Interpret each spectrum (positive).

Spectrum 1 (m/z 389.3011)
95.0856 (131, C7H11+), 109.1012 (65, C8H13+), 140.1071 (999, C8H14NO+), 154.1228 (326, C9H16NO+), 158.1178 (983, C8H16NO2+), 172.1334 (415, C9H18NO2+), 173.1176 (53, C9H17O3+), 186.1489 (40, C10H20NO2+), 294.2068 (166, C17H28NO3+ (C3H13NO2 lost)), 312.2173 (528, C17H30NO4+ (C3H11NO lost))
Call: Tentative composition C20H41N2O5+. (p = 0.64). Elutes at 7.3 min.

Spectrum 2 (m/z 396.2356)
195.0994 (202, C9H16NaO3+), 210.1103 (34), 224.1260 (999, C10H19NNaO3+ (C9H16O3 lost)), 344.9771 (38), 346.9554 (48), 361.0070 (53), 364.2099 (376, C18H31NNaO5+ (CH4O lost)), 396.2389 (129, C19H35NNaO6+ (precursor))
Call: Likely formula C19H35NO6 ([M+Na]+, ion C19H35NNaO6+). Likely class: Fatty Acyls. This ion alone may not settle the call. (p = 0.88). Elutes at 7.7 min.

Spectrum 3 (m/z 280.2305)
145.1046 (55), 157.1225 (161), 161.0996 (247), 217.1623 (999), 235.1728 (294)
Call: Mass differences fit C2H7N to 235.1728. Formula: undetermined. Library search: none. Elutes at 8.2 min.

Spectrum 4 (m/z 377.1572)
95.0857 (38), 107.0861 (41, C8H11+), 233.0787 (999, C11H14NaO4+ (C7H12O3 lost)), 238.2165 (182), 261.1451 (42), 274.1939 (30), 345.1313 (148, C17H22NaO6+ (CH4O lost)), 377.1581 (326, C18H26NaO7+ (precursor))
Call: Likely formula C18H26O7 ([M+Na]+, ion C18H26NaO7+). This ion alone may not settle the call. (p = 0.81). Elutes at 8.2 min.

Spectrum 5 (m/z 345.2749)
226.2168 (999, C14H28NO+ (C4H9NO3 lost)), 247.1333 (33), 277.1390 (355)
Call: Likely formula C18H36N2O4 ([M+H]+, ion C18H37N2O4+). This scan alone may not settle the call. (p = 0.92). Elutes at 8.4 min.
Ranked candidates for C18H36N2O4 [M+H]+: 3-hydroxytridecanoyl ornithine, CCCCCCCCCCC(O)CC(=O)NC(CCCN)C(=O)O: 0.20; CCCCCCCCCCCC(O)CC(=O)NC(CCN)C(=O)O (in silico): 0.14; not listed: 0.66

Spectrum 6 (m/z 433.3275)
109.1012 (50, C8H13+), 140.1070 (47, C8H14NO+), 154.1228 (999, C9H16NO+), 158.1178 (59, C8H16NO2+), 170.1178 (35), 172.1333 (773, C9H18NO2+), 306.2067 (39), 324.2174 (34), 338.2328 (139, C19H32NO4+ (C3H13NO2 lost)), 356.2432 (293, C19H34NO5+ (C3H11NO lost))
Call: Tentative composition C22H45N2O6+. This ion alone may not settle the call. (p = 0.69). Elutes at 8.7 min.

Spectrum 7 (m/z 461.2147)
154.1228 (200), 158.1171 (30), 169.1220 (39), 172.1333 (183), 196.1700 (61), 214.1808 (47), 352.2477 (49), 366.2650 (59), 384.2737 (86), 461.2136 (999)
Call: Composition C23H34NaO8+; not identified further. This ion alone may not settle the call. Elutes at 9.1 min.

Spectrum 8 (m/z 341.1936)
81.0700 (47, C6H9+), 95.0857 (51, C7H11+), 112.0758 (124), 113.0791 (58), 130.0865 (103), 131.0905 (46), 273.1448 (55), 309.1677 (999, C15H26NaO5+ (CH4O lost)), 323.1857 (87), 341.1946 (826, C16H30NaO6+ (precursor))
Call: Tentative composition C16H30NaO6+. (p = 0.56). Elutes at 9.2 min.

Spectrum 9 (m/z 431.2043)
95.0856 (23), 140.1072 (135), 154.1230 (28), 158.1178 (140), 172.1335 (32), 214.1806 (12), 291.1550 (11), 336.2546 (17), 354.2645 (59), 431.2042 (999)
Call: Tentative composition C22H32NaO7+. This ion alone may not settle the call. Elutes at 9.3 min.

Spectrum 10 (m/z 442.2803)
105.0336 (100, C7H5O+), 109.1013 (79, C8H13+), 137.0963 (52, C9H13O+), 149.0599 (999, C9H9O2+), 155.1069 (81, C9H15O2+), 173.1176 (121, C9H17O3+), 187.1330 (45, C10H19O3+), 199.1329 (57, C11H19O3+), 200.1644 (49, C11H22NO2+), 347.1860 (54, C20H27O5+ (C3H13NO2 lost))
Call: Tentative composition C23H40NO7+. (p = 0.81). Elutes at 9.7 min.

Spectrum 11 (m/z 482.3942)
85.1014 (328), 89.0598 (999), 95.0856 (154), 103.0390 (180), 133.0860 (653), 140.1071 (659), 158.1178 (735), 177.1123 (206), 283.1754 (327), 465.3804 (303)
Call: Fragments with one fitting formula: 158.1178 C8H16NO2+, 140.1071 C8H14NO+, 133.0860 C6H13O3+, 103.0390 C4H7O3+, 95.0856 C7H11+, 89.0598 C4H9O2+, 85.1014 C6H13+. Formula: undetermined. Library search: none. Elutes at 10.9 min.

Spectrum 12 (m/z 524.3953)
89.0598 (492), 109.1014 (99, C8H13+), 111.1168 (78, C8H15+), 133.0862 (415), 163.1118 (87, C11H15O+), 177.1129 (89), 199.1335 (406, C11H19O3+), 233.1904 (999, C16H25O+), 239.1492 (349, C10H23O6+), 275.1851 (86, C14H27O5+)
Call: Likely formula C30H50O6 ([M+NH4]+, ion C30H54NO6+). (p = 0.75). Elutes at 11.8 min.

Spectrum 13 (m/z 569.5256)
109.1011 (82, C8H13+), 154.1228 (481, C9H16NO+), 172.1333 (999, C9H18NO2+), 328.0833 (56), 384.1445 (56), 440.2068 (127), 474.4306 (77, C31H56NO2+ (C3H13NO2 lost)), 492.4422 (93, C31H58NO3+ (C3H11NO lost)), 496.2708 (49), 552.3328 (61)
Call: Tentative composition C34H69N2O4+. (p = 0.63). Elutes at 12.8 min.

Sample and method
Source given for the study: environmental samples
Acquired on: Q Exactive
Study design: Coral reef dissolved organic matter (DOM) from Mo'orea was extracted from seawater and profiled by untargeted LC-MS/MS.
Setting: coral reef, Mo'orea
Method: Q Exactive LC-MS/MS, PPL extract
Material: seawater DOM (PPL extract)
Study: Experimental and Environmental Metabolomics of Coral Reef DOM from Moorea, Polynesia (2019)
